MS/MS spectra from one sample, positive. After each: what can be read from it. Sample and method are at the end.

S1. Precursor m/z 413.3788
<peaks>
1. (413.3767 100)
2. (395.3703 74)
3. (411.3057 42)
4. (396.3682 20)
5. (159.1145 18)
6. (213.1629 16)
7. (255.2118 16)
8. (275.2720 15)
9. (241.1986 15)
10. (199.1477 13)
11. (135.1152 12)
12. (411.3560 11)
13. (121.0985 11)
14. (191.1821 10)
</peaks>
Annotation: Tentative composition C29H49O+. RT 5.7 min.

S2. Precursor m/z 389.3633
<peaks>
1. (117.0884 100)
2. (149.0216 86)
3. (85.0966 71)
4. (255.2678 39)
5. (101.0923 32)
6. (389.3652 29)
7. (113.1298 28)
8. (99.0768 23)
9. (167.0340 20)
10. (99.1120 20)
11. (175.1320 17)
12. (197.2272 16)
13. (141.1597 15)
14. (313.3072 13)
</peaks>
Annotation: Tentative composition C23H49O4+. Some main peaks are unassigned, so the spectrum may be mixed. RT 5.9 min.

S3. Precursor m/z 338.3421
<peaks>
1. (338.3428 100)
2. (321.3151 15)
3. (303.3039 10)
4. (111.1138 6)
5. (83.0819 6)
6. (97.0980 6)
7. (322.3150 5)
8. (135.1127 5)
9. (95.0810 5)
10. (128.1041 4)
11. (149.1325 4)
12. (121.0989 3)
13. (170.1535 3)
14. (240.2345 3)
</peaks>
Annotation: Composition C22H44NO+; not identified further. This scan alone may not settle the call. RT 5.9 min.

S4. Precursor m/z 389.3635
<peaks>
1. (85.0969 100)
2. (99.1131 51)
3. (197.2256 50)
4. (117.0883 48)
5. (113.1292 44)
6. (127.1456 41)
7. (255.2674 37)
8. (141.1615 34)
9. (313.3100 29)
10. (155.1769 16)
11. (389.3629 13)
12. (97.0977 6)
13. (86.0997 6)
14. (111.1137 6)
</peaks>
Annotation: Tentative composition C23H49O4+. Some main peaks are unassigned, so the spectrum may be mixed. RT 5.9 min.

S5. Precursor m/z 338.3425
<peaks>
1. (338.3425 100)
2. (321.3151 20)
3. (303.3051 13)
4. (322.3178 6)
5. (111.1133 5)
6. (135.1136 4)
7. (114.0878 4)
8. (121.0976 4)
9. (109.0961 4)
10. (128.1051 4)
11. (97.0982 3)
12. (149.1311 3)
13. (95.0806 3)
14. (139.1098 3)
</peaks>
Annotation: Composition C22H44NO+; not identified further. This scan alone may not settle the call. RT 5.9 min.

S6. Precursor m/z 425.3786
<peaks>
1. (425.3772 100) precursor
2. (423.3645 46)
3. (205.1950 43) C15H25+
4. (407.3675 32) C30H47+ (loss of H2O)
5. (189.1622 23) C14H21+
6. (217.1950 21) C16H25+
7. (271.2413 20) C20H31+
8. (95.0822 18)
9. (329.2823 17) C23H37O+ (loss of C7H12)
10. (203.1784 16) C15H23+
11. (163.1446 14)
12. (231.2086 13) C17H27+
13. (149.1300 12)
14. (259.2455 10)
</peaks>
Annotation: Composition C30H49O+; not identified further. Class: Prenol lipids. RT 5.9 min.

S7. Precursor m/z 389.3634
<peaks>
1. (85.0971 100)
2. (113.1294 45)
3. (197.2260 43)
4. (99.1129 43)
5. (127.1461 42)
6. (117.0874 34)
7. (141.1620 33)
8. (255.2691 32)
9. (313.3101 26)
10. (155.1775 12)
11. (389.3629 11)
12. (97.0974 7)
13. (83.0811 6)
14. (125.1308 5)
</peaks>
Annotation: Tentative composition C23H49O4+. Some main peaks are unassigned, so the spectrum may be mixed. RT 5.9 min.

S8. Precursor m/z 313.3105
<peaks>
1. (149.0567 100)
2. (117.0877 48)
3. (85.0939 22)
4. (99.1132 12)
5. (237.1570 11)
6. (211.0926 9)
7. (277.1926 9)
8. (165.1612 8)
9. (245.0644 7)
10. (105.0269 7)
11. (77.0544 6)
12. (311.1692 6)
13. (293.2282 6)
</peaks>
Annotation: Tentative composition C20H41O2+. Some main peaks are unassigned, so the spectrum may be mixed. RT 5.9 min.

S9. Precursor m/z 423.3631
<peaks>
1. (423.3619 100) precursor
2. (327.2693 60) C23H35O+ (loss of C7H12)
3. (339.2689 23) C24H35O+ (loss of C6H12)
4. (219.1735 20) C15H23O+
5. (217.1931 18) C16H25+
6. (328.2719 14)
7. (121.0979 14)
8. (205.1937 12) C15H25+
9. (175.1449 10)
10. (205.1570 9) C14H21O+
11. (201.1625 8) C15H21+
12. (135.1151 8) C10H15+
13. (109.0974 8)
14. (245.1906 6) C17H25O+
</peaks>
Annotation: Ion C30H47O+, likely [M+H]+ of C30H46O; structure open. RT 6.0 min.

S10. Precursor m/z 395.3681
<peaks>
1. (395.3675 100) precursor
2. (159.1153 13) C12H15+
3. (145.0996 11) C11H13+
4. (147.1127 8)
5. (133.1019 7) C10H13+
6. (81.0654 6)
7. (241.1949 5) C18H25+
8. (173.1295 5)
9. (255.2063 4)
10. (393.2138 4)
11. (213.1611 4) C16H21+
12. (131.0853 4) C10H11+
13. (121.0994 4) C9H13+
14. (157.0982 4)
</peaks>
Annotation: Composition C29H47+; not identified further. This scan alone may not settle the call. RT 6.0 min.

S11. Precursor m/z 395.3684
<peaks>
1. (395.3689 100) precursor
2. (145.0997 10) C11H13+
3. (159.1149 9) C12H15+
4. (133.0987 8)
5. (173.1307 5) C13H17+
6. (255.2122 5) C19H27+
7. (147.1151 5) C11H15+
8. (81.0648 4)
9. (241.1949 3) C18H25+
10. (95.0821 3)
11. (213.1640 3) C16H21+
12. (199.1474 3) C15H19+
13. (131.0834 2) C10H11+
14. (85.0968 2)
</peaks>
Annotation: Tentative composition C29H47+. Class: Steroids and steroid derivatives. RT 6.0 min.
Chance of each structure: 0.19 Ikshusterol, CCC(CCC(C)C1CCC2C3C(O)C=C4CC(O)CCC4(C)C3CCC12C)C(C)C as [M+H-2H2O]+; 0.04 Stigmast-4-ene-3,6-diol, CCC(CCC(C)C1CCC2C3CC(O)C4=CC(O)CCC4(C)C3CCC12C)C(C)C as [M+H-2H2O]+; 0.04 CCC(CCC(C)C1CCC2C3C=CC4=CC=CCC4(C)C3CCC12C)C(C)C as [M+H]+; 0.73 something else

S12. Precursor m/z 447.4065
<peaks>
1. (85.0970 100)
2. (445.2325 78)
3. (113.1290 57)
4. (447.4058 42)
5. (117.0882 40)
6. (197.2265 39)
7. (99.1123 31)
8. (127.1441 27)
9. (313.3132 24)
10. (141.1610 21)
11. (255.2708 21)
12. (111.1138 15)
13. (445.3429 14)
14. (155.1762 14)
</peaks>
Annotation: Tentative composition C26H55O5+. This scan alone may not settle the call. Some main peaks are unassigned, so the spectrum may be mixed. RT 6.0 min.

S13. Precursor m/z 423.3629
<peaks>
1. (423.3611 100) precursor
2. (327.2697 55) C23H35O+ (loss of C7H12)
3. (339.2670 25) C24H35O+ (loss of C6H12)
4. (219.1743 21) C15H23O+
5. (217.1934 16) C16H25+
6. (180.9877 14)
7. (340.2750 11)
8. (147.1155 10) C11H15+
9. (245.2272 10) C18H29+
10. (205.1573 10) C14H21O+
11. (328.2743 9)
12. (285.2516 8)
13. (121.0964 8)
14. (123.1132 8)
</peaks>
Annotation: Ion C30H47O+, likely [M+H]+ of C30H46O; structure open. RT 6.0 min.

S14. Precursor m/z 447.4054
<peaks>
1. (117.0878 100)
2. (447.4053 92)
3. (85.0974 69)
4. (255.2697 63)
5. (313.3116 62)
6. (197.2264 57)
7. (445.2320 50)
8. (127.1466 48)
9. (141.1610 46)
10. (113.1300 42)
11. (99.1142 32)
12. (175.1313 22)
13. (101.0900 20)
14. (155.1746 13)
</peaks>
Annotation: Ion C26H55O5+, likely [M+H]+ of C26H54O5; structure open. Some main peaks are unassigned, so the spectrum may be mixed. RT 6.0 min.

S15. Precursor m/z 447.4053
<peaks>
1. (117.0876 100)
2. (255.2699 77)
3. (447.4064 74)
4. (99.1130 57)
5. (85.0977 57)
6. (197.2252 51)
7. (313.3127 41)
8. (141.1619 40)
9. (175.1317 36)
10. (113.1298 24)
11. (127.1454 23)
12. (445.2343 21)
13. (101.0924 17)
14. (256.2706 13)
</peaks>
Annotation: Tentative composition C26H55O5+. This scan alone may not settle the call. Some main peaks are unassigned, so the spectrum may be mixed. RT 6.1 min.

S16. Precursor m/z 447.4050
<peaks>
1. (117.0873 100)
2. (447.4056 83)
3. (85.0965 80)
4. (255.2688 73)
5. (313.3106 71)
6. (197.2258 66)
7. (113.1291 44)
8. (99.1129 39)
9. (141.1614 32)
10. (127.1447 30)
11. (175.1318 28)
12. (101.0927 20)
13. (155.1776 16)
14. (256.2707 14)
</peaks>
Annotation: Ion C26H55O5+, likely [M+H]+ of C26H54O5; structure open. RT 6.1 min.

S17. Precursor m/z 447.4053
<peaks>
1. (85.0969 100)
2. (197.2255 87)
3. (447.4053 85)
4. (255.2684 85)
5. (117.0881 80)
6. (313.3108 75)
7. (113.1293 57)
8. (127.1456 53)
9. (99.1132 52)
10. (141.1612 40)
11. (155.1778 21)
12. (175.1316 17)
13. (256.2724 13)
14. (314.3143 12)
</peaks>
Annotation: Ion C26H55O5+, likely [M+H]+ of C26H54O5; structure open. Some main peaks are unassigned, so the spectrum may be mixed. RT 6.1 min.

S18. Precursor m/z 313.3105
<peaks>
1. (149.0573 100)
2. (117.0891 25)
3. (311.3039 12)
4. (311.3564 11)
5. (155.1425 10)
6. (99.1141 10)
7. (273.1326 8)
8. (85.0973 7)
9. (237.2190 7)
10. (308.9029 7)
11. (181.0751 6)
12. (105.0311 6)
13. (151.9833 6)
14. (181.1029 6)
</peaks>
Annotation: Tentative composition C20H41O2+. Some main peaks are unassigned, so the spectrum may be mixed. RT 6.1 min.

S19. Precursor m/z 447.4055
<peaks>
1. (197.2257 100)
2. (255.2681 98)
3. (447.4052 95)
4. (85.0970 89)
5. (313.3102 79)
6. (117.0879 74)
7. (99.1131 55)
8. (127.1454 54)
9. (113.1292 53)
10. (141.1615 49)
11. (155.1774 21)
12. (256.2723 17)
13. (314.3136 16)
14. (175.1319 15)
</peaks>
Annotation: Ion C26H55O5+, likely [M+H]+ of C26H54O5; structure open. RT 6.1 min.

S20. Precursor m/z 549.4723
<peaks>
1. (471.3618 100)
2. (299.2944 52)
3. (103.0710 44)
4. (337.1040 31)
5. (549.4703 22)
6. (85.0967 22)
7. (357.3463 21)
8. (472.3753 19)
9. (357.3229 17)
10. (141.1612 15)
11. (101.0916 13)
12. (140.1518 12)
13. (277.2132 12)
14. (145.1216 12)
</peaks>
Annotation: Not annotated. RT 6.2 min.

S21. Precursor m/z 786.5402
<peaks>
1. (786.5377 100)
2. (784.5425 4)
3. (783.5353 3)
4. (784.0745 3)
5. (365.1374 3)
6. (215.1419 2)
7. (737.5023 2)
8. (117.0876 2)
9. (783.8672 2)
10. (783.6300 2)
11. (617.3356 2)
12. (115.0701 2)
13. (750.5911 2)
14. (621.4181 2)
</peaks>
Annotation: Tentative composition C46H77NO7P+. Another ion of the same compound would help confirm this. RT 6.2 min.

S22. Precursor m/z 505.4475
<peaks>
1. (313.3105 100) C20H41O2+
2. (117.0889 79) C6H13O2+
3. (255.2696 71) C17H35O+
4. (85.0962 59)
5. (197.2259 56) C14H29+
6. (127.1465 46) C9H19+
7. (505.4466 41) precursor
8. (113.1285 36)
9. (99.1132 22)
10. (141.1615 21) C10H21+
11. (101.0927 21)
12. (256.2733 16)
13. (175.1336 15) C9H19O3+
14. (155.1762 15)
</peaks>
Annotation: Tentative composition C29H61O6+. RT 6.2 min.
Chance of each structure for C29H60O6 [M+H]+: 0.14 CCCCCCCCCCCCCCOCC(C)OCC(C)OCC(C)OCC(C)OCC(C)O (in silico); 0.86 something else

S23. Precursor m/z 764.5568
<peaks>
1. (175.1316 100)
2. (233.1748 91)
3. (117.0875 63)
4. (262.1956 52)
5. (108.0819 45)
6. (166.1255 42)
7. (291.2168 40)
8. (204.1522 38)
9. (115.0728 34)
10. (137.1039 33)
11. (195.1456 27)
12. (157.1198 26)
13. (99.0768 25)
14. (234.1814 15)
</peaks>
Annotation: Tentative composition C42H79NNaO9+. Another ion of the same compound would help confirm this. RT 6.2 min.

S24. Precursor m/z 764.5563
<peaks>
1. (175.1320 100) C9H19O3+
2. (233.1760 94)
3. (117.0874 80)
4. (108.0821 55)
5. (137.1044 47)
6. (291.2151 41) C15H31O5+
7. (115.0739 33) C6H11O2+
8. (262.1957 33)
9. (87.0417 31)
10. (101.0924 30)
11. (204.1507 26)
12. (166.1261 26)
13. (157.1201 22) C9H17O2+
14. (291.7186 20)
</peaks>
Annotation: Probably HexCer 36:2;O3, C42H79NO9, as [M+Na]+. Another ion of the same compound would help confirm this. RT 6.2 min.

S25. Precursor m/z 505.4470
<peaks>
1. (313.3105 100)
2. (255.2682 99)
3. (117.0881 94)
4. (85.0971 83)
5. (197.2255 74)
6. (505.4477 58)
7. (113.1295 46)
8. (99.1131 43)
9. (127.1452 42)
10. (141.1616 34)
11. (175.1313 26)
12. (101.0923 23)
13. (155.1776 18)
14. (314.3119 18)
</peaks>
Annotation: Tentative composition C29H61O6+. RT 6.2 min.

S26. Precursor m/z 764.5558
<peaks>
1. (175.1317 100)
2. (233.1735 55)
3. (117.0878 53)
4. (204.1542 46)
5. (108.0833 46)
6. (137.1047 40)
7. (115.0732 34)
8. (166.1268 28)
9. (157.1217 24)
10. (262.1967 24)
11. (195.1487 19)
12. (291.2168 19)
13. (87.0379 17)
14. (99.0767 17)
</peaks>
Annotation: Composition C42H79NNaO9+; not identified further. Another ion of the same compound would help confirm this. Some main peaks are unassigned, so the spectrum may be mixed. RT 6.2 min.

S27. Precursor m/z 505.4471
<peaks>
1. (255.2681 100) C17H35O+
2. (313.3111 88) C20H41O2+
3. (117.0881 79)
4. (197.2256 76) C14H29+
5. (85.0968 67)
6. (505.4470 54) precursor
7. (113.1292 43)
8. (127.1453 42)
9. (99.1134 38)
10. (141.1616 35) C10H21+
11. (175.1320 21) C9H19O3+
12. (155.1774 19) C11H23+
13. (314.3125 19)
14. (101.0924 18)
</peaks>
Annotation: Tentative composition C29H61O6+. RT 6.3 min.
Chance of each structure for C29H60O6 [M+H]+: 0.14 CCCCCCCCCCCCCCOCC(C)OCC(C)OCC(C)OCC(C)OCC(C)O (in silico); 0.86 something else

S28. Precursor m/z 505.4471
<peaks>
1. (255.2681 100) C17H35O+
2. (313.3103 90) C20H41O2+
3. (197.2258 90) C14H29+
4. (117.0880 76)
5. (85.0970 76)
6. (505.4466 49) precursor
7. (127.1451 41)
8. (113.1294 40)
9. (141.1614 39) C10H21+
10. (99.1133 38)
11. (256.2713 19)
12. (175.1312 19) C9H19O3+
13. (155.1776 18) C11H23+
14. (314.3143 16)
</peaks>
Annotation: Tentative composition C29H61O6+. RT 6.3 min.
Chance of each structure for C29H60O6 [M+H]+: 0.14 CCCCCCCCCCCCCCOCC(C)OCC(C)OCC(C)OCC(C)OCC(C)O (in silico); 0.86 something else

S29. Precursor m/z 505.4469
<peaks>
1. (255.2682 100) C17H35O+
2. (313.3104 90) C20H41O2+
3. (197.2254 89) C14H29+
4. (117.0879 71)
5. (85.0970 58)
6. (505.4466 55) precursor
7. (113.1291 44)
8. (127.1453 41)
9. (99.1132 38)
10. (141.1617 34) C10H21+
11. (175.1312 19) C9H19O3+
12. (314.3130 19)
13. (256.2717 18)
14. (155.1776 15) C11H23+
</peaks>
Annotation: Tentative composition C29H61O6+. RT 6.3 min.
Chance of each structure for C29H60O6 [M+H]+: 0.14 CCCCCCCCCCCCCCOCC(C)OCC(C)OCC(C)OCC(C)OCC(C)O (in silico); 0.86 something else

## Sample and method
Sample origin: Homo sapiens
MS platform: maXis
Material: skin
Clinical group: healthy
Title: DrugMetabolism
Tags: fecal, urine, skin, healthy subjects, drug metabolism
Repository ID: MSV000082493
